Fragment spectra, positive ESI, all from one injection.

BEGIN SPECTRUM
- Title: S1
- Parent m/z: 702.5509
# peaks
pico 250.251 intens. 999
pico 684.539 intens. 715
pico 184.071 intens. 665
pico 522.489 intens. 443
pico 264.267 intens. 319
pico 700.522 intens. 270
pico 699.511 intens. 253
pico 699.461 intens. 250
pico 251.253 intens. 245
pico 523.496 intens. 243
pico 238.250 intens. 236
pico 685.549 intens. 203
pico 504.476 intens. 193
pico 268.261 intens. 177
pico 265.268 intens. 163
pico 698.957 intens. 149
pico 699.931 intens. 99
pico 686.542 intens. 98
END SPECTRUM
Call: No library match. No confident formula. Precursor loses H2O to 684.539, C6H12O6 to 522.489. Retention 716 s.

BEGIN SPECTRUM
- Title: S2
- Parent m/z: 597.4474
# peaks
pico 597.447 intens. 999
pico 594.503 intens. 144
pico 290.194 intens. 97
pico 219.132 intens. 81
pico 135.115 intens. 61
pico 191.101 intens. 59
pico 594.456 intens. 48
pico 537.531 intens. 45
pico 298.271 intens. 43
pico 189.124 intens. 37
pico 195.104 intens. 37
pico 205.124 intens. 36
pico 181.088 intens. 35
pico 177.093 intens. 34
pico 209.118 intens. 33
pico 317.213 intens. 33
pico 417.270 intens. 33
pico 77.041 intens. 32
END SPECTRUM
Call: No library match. No confident formula. Retention 774 s.

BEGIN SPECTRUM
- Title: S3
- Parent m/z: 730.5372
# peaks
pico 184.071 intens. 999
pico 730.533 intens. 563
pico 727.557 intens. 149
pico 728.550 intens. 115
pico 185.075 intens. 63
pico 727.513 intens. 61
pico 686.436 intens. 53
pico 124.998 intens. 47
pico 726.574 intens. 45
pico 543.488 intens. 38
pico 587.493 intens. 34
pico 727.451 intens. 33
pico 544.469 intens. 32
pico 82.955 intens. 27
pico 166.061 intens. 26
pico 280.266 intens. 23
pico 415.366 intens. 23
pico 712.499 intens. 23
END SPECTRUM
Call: C40H77NO8P+; most likely C40H76NO8P as [M+H]+. No structure assigned. Class: Glycerophospholipids. Retention 775 s.
Peaks:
124.998: C2H6O4P+
184.071: C5H15NO4P+
730.533: precursor

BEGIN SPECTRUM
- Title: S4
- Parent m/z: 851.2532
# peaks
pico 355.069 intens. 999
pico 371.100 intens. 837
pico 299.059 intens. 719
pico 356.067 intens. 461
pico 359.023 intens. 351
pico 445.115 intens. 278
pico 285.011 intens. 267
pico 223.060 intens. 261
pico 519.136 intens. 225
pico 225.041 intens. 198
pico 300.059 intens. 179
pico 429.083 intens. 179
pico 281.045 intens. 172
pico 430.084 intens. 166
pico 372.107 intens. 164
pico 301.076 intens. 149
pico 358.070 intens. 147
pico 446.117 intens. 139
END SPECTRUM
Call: Reads as siloxane background ion. Retention 808 s.

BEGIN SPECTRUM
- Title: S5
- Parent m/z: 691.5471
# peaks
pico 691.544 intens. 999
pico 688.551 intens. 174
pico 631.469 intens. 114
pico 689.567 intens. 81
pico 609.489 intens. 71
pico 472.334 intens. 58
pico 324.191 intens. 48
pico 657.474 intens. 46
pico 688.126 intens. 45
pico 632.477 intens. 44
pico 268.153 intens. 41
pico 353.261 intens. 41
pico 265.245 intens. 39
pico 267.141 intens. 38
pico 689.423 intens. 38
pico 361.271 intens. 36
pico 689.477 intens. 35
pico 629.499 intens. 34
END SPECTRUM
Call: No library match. No confident formula. Precursor loses C3H9N to 632.477. Retention 836 s.

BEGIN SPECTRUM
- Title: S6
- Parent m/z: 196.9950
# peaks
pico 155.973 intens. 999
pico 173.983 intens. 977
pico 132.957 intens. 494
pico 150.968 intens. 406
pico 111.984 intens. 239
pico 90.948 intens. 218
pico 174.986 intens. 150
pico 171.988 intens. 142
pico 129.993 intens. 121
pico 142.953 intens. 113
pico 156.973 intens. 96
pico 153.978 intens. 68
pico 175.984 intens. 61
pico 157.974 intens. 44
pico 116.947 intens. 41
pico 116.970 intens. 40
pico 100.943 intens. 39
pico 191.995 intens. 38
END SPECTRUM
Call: Reads as inorganic or metal-containing ion. Retention 899 s.

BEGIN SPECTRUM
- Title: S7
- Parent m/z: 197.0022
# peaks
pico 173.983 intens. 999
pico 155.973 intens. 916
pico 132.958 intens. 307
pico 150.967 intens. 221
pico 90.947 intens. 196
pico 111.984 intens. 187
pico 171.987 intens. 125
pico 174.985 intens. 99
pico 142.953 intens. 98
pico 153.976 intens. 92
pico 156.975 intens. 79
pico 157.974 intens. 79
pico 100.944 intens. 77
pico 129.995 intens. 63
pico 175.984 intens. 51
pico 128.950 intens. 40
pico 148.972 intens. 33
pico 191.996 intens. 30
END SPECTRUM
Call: Reads as inorganic or metal-containing ion. Retention 901 s.

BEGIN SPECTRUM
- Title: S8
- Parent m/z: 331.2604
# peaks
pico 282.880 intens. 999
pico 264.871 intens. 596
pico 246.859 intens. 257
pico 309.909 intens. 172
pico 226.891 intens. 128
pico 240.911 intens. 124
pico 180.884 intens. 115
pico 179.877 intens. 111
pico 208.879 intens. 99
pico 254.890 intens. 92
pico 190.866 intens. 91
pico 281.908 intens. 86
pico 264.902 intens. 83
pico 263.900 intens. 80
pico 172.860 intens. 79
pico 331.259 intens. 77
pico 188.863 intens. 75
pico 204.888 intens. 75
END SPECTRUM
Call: Ion formula probably C20H36NaO2+. Another ion of the same compound would help confirm this. Much of the strong signal is not assigned to this ion. Retention 901 s.

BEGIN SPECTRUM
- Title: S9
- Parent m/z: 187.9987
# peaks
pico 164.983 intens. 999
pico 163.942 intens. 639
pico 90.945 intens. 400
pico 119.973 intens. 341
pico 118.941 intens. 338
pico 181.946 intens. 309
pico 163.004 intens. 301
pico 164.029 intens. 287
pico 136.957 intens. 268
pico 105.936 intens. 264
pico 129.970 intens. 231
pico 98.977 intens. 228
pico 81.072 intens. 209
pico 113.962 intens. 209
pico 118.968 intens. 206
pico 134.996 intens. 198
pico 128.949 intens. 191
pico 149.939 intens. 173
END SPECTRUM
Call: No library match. No confident formula. Retention 901 s.

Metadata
Species: Mus musculus
MS platform: maXis
Preparation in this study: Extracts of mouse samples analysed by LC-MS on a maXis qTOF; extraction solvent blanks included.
Model: MUP-uPA
Genotype: wild type
Data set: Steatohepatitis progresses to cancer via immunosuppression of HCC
